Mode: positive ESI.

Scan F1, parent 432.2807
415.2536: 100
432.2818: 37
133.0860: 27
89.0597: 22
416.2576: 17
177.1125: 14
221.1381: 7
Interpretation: Likely Nonaethylene glycol, OCCOCCOCCOCCOCCOCCOCCOCCOCCO (C18H38O10, [M+NH4]+). Likely class: Organooxygen compounds. Retention 172 s.
Chance of each structure for C18H38O10 [M+NH4]+: Nonaethylene glycol, OCCOCCOCCOCCOCCOCCOCCOCCOCCO (87%); something else (13%)
Fragment ions: 89.0597 C4H9O2+ (*CCOCCO); 221.1381 C10H21O5+ (*CCOCCOCCOCCOCCO); 415.2536 C18H39O10+ (NH3 lost); 432.2818 C18H42NO10+ (precursor)

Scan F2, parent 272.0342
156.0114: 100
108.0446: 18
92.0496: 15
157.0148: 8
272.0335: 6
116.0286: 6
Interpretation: [M+H]+ of C9H10N4O2S2; best candidate, uncertain: sulfamethizole, Cc1nnc(NS(=O)(=O)c2ccc(N)cc2)s1. What was isolated is the M+1 isotope of that ion. Retention 167 s.

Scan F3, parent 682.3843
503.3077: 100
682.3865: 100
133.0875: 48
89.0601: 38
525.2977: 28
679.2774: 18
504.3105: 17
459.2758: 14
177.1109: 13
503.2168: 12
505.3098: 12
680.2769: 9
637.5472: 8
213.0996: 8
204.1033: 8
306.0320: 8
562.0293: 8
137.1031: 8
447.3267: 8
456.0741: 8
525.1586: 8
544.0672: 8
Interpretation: Composition C28H60NO17+; not identified further. Likely class: Organooxygen compounds. This scan alone may not settle the call. Retention 172 s.
Fragment ions: 89.0601 C4H9O2+; 682.3865 C28H60NO17+ (precursor)

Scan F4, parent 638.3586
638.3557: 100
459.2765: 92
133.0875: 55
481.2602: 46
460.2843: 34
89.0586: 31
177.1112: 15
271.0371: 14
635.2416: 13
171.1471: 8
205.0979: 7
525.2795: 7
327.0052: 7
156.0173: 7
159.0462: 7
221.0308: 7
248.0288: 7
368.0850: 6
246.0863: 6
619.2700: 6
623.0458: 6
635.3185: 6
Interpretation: Composition C26H56NO16+; not identified further. Likely class: Organooxygen compounds. This scan alone may not settle the call. Retention 167 s.
Fragment ions: 89.0586 C4H9O2+; 327.0052 C5H11O16+; 459.2765 C20H43O11+; 638.3557 C26H56NO16+ (precursor)

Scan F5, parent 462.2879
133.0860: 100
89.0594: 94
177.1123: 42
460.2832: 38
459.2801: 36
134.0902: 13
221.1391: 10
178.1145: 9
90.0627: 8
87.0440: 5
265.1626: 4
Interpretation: Ion formula probably C19H44NO11+. This scan alone may not settle the call. Retention 176 s.
Chance of each structure for C19H40O11 [M+NH4]+: OCCOCCOCCOCCOCCOCCOCCOCCOCCOCO (13%); something else (87%)
Fragment ions: 87.0440 C4H7O2+; 89.0594 C4H9O2+; 221.1391 C10H21O5+

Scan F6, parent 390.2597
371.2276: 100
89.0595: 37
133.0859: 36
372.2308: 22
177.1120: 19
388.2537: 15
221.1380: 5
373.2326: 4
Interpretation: Low-mass fragments fit 89.0595 C4H9O2+. Retention 163 s.

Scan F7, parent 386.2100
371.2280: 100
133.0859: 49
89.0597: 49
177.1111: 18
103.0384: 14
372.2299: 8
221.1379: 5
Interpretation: Low-mass fragments fit 103.0384 C4H7O3+, 89.0597 C4H9O2+. Retention 165 s.

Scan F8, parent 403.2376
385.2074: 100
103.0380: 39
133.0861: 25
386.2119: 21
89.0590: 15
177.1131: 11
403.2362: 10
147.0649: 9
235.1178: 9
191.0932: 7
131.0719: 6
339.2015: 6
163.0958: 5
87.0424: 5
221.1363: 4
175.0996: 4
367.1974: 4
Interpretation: Likely magnesium adduct ion: MgC14H36N4O6Na+. Retention 165 s.

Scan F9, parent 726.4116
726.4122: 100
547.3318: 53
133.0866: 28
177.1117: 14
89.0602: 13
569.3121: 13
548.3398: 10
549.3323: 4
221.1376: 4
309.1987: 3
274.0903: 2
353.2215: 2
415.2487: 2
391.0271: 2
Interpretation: Likely formula C30H60O18 ([M+NH4]+, ion C30H64NO18+). Likely class: Organooxygen compounds. Retention 178 s.
Chance of each structure for C30H60O18 [M+NH4]+: OCCOCCOCCOCCOCCOCCOCCOCCOCCOCCOCCOCCOC1OC(CO)C(O)C(O)C1O (in silico) (22%); something else (78%)
Fragment ions: 89.0602 C4H9O2+; 221.1376 C10H21O5+; 274.0903 C11H16NO7+; 547.3318 C24H51O13+; 548.3398 C27H50NO10+; 726.4122 C30H64NO18+ (precursor)

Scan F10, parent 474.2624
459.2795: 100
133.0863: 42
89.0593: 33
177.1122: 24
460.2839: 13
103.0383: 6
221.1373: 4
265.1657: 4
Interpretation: Low-mass fragments fit 103.0383 C4H7O3+, 89.0593 C4H9O2+. Retention 177 s.

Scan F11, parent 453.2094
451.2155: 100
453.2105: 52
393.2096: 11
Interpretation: Composition C18H38KO10+; not identified further. Another ion of the same compound would help confirm this. Much of the strong signal is not assigned to this ion. Retention 170 s.

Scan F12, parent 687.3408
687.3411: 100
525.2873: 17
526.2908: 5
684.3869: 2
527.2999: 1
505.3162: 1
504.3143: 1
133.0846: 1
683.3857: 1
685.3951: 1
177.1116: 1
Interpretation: Likely formula C28H56O17 ([M+Na]+, ion C28H56NaO17+). Likely class: Organooxygen compounds. Another ion of the same compound would help confirm this. Retention 173 s.
Fragment ions: 525.2873 C22H46NaO12+; 687.3411 C28H56NaO17+ (precursor)

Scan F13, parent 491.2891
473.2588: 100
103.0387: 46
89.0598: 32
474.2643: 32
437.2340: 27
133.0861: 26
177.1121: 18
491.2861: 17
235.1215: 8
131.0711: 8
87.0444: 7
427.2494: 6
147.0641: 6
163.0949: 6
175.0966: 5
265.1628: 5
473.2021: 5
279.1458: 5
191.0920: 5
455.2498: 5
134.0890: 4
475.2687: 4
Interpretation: Ion formula probably C28H44O5P+. The call may need more than this one scan. Retention 178 s.

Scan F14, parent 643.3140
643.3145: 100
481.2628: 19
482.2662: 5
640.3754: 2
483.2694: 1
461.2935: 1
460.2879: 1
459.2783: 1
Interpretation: Ion formula probably C26H52NaO16+. Retention 168 s.
Chance of each structure for C26H52O16 [M+Na]+: OCCOCCOCCOCCOCCOCCOCCOCCOCCOCCOC1OC(CO)C(O)C(O)C1O (in silico) (16%); OCCOCCOCCOCCOCCOCCOCCOCCOCCOCCOCC1OC(O)C(O)C(O)C1O (3%); something else (81%)
Fragment ions: 459.2783 C20H43O11+; 643.3145 C26H52NaO16+ (precursor)

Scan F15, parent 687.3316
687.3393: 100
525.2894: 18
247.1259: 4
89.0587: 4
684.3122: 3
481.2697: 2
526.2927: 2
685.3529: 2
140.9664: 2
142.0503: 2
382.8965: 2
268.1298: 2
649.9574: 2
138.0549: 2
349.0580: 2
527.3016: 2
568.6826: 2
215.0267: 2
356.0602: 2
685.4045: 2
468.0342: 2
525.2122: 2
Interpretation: Low-mass fragments fit 142.0503 C6H8NO3+, 138.0549 C7H8NO2+, 89.0587 C4H9O2+. Retention 174 s.

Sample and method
Source: Homo sapiens
MS platform: maXis impact HD
Sample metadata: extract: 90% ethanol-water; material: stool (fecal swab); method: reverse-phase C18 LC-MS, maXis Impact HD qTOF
Title: American Gut Phase 1 - Metabolomics
